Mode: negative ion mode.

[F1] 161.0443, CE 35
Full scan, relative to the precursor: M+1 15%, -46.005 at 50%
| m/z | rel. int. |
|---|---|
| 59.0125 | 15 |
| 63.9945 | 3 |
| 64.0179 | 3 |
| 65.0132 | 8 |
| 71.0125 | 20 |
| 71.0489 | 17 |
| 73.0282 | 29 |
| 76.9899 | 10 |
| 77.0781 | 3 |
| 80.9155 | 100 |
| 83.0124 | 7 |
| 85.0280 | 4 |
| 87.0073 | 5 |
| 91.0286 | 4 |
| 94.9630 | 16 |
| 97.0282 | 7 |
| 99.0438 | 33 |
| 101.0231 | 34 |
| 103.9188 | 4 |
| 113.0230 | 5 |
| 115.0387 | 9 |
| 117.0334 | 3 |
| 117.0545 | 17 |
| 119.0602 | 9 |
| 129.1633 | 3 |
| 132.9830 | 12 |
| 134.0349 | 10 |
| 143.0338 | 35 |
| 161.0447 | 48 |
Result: The ion is C6H9O5-. Confidence 0.91. Retention 12.6 min.
Peak formulas, by exact mass: 59.0125: C2H3O2-; 71.0125: C3H3O2-; 71.0489: C4H7O-; 73.0282: C3H5O2-; 83.0124: C4H3O2-; 87.0073: C3H3O3-; 97.0282: C5H5O2-; 99.0438: C5H7O2-; 101.0231: C4H5O3-; 113.0230: C5H5O3-; 115.0387: C5H7O3-; 117.0545: C5H9O3-; 143.0338: C6H7O4-; 161.0447: C6H9O5- precursor

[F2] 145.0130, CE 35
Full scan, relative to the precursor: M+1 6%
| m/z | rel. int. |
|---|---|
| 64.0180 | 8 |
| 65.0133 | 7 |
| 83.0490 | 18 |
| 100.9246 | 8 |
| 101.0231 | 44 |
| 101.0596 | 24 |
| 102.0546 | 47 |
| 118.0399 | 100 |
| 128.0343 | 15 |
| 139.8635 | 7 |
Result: Precursor loses CO2 to 101.0231. Low-mass fragments fit 101.0231 C4H5O3-. Retention 12.9 min.

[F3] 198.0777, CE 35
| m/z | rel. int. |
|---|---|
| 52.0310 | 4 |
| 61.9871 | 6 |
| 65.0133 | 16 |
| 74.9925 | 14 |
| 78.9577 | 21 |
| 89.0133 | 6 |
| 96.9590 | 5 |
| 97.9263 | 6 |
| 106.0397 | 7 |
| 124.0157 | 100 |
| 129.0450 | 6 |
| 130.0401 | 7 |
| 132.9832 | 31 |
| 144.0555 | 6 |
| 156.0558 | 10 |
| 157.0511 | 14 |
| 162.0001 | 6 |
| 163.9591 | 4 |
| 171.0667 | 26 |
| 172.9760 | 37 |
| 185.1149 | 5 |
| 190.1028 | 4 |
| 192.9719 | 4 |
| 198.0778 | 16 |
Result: Low-mass fragments fit 144.0555 C8H6N3-, 130.0401 C7H4N3-, 106.0397 C5H4N3-. Retention 12.9 min.

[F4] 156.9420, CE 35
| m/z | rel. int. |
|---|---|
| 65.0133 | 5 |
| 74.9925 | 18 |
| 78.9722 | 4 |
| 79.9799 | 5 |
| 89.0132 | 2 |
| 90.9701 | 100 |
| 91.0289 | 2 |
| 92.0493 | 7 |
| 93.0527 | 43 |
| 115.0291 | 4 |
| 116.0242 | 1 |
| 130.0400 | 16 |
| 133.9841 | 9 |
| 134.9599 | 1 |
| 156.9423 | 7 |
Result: No confident match or formula. The spectrum may be mixed. Retention 12.5 min.

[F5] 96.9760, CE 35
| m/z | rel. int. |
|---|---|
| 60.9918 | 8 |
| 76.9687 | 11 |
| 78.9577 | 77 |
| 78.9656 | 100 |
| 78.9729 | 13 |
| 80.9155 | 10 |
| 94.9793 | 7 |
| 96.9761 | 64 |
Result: Reads as inorganic or metal-containing ion. Confidence 0.80. The spectrum may be mixed. Retention 12.3 min.

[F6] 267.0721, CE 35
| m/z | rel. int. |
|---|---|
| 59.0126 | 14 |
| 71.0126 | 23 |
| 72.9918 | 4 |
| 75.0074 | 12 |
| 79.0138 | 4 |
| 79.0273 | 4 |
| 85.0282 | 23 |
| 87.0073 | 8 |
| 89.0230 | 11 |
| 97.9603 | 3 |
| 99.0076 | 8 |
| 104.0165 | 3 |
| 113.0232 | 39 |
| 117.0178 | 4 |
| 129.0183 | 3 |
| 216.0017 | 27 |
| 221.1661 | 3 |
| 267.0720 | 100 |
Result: Precursor loses C6H12O6 to 87.0073. Low-mass fragments fit 129.0183 C5H5O4-, 117.0178 C4H5O4-, 113.0232 C5H5O3-, 99.0076 C4H3O3-, 89.0230 C3H5O3-, 85.0282 C4H5O2-, 71.0126 C3H3O2-. Commonly read as 113.0232 (hexuronic acid or hexose fragment), 89.0230 (lactate), though other structures fit. Retention 12.1 min.

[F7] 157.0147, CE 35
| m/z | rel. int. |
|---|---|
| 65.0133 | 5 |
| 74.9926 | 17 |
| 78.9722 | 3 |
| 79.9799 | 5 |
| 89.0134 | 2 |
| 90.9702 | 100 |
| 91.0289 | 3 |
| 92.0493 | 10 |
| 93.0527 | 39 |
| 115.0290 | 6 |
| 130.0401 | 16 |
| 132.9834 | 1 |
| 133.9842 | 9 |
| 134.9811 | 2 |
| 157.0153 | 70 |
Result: Low-mass fragments fit 92.0493 C6H6N-. The spectrum may be mixed. Retention 12.6 min.

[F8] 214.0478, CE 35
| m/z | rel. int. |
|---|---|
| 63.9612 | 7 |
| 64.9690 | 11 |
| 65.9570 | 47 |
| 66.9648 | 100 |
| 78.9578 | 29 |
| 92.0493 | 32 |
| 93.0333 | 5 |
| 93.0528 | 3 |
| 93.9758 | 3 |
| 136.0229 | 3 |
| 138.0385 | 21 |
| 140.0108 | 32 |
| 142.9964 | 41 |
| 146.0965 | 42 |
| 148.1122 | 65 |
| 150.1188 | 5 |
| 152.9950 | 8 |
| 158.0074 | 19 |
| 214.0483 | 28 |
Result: Ion formula probably C5H13NO6P-. The spectrum may be mixed. Retention 11.9 min.

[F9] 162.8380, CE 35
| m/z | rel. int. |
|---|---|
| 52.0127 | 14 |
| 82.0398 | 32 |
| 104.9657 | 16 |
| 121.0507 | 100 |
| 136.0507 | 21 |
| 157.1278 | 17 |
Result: Unknown. Retention 11.7 min.

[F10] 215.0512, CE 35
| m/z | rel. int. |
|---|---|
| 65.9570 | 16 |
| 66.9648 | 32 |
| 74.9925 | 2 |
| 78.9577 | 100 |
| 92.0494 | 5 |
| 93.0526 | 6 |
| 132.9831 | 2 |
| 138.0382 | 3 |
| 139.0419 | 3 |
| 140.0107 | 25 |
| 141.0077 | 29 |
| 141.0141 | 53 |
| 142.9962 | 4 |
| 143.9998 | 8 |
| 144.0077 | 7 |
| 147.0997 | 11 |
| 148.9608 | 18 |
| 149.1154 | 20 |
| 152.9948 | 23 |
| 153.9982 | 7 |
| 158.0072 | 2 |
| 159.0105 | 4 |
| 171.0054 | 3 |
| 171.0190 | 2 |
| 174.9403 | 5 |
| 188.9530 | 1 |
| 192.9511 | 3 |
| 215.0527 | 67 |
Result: Ion formula probably C5H13NO6P-. What was isolated is the M+1 isotope of that ion. The spectrum may be mixed. Retention 12.1 min.

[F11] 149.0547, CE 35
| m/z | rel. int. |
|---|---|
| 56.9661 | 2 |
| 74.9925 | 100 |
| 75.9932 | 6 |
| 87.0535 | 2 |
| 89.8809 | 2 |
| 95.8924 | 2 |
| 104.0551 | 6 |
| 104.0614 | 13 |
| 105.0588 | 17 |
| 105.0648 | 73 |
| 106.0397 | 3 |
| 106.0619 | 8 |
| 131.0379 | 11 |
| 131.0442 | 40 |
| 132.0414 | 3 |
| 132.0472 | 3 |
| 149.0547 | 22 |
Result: Precursor loses H2O to 131.0442, CO2 to 105.0648. The spectrum may be mixed. Retention 12.2 min.

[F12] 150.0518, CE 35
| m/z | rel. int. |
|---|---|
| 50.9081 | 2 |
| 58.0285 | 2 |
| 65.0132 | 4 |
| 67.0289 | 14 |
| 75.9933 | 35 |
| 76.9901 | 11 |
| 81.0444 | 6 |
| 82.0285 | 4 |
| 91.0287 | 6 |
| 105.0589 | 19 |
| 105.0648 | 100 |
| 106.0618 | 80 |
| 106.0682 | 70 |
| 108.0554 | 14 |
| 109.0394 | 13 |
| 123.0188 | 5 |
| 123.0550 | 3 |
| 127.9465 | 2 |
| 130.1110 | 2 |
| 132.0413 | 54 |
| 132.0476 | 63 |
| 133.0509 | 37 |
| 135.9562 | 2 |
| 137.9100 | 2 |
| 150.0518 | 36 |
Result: Precursor loses CO2 to 106.0618. Low-mass fragments fit 133.0509 C6H5N4-, 109.0394 C5H5N2O-, 108.0554 C5H6N3-, 91.0287 C5H3N2-. The spectrum may be mixed. Retention 12.3 min.

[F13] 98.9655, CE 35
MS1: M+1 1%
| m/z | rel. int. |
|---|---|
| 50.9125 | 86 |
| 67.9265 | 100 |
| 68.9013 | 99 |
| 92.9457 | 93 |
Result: Reads as inorganic or metal-containing ion. Confidence 0.65. Retention 12.6 min.

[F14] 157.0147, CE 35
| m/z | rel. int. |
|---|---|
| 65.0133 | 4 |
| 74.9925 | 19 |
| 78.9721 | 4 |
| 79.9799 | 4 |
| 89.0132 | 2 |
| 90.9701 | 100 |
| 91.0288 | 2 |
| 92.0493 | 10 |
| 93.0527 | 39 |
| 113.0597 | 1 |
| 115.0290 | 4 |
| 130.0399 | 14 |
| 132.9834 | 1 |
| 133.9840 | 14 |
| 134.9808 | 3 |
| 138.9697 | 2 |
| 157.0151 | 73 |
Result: Low-mass fragments fit 92.0493 C6H6N-. The spectrum may be mixed. Retention 11.8 min.

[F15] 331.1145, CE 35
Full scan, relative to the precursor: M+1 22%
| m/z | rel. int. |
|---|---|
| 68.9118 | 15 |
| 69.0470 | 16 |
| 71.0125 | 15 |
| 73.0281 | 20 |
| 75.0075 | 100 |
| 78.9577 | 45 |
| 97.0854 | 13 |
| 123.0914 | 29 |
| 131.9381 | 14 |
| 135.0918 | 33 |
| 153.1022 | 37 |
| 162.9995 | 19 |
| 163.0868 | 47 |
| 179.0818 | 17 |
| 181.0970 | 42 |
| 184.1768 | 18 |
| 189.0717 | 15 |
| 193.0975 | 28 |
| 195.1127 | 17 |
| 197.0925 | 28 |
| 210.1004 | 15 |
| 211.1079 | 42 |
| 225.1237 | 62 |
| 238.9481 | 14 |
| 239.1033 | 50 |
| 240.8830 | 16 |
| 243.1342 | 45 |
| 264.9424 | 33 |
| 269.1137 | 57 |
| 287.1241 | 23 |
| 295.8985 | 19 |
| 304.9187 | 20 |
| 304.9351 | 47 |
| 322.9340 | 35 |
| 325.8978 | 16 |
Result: Low-mass fragments fit 135.0918 C8H11N2-, 123.0914 C7H11N2-, 75.0075 C2H3O3-. Retention 11.6 min.

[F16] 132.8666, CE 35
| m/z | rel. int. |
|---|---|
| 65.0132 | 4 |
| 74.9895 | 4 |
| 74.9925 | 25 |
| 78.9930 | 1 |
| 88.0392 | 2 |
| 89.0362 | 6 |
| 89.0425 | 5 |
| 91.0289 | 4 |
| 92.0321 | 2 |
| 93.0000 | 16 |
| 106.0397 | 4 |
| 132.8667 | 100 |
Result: Not annotated. The spectrum may be mixed. Retention 12.5 min.

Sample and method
Acquired on: Q Exactive
This injection: time: 48 hours; setting: Puget Sound seawater, 8 m depth, summer; treatment: 13C7,15N-labelled homarine; latitude and longitude as deposited: 48.15 N, 123.01 W; dose: 90 nM; material: marine particulate matter on filter; method: HILIC negative mode DDA
Data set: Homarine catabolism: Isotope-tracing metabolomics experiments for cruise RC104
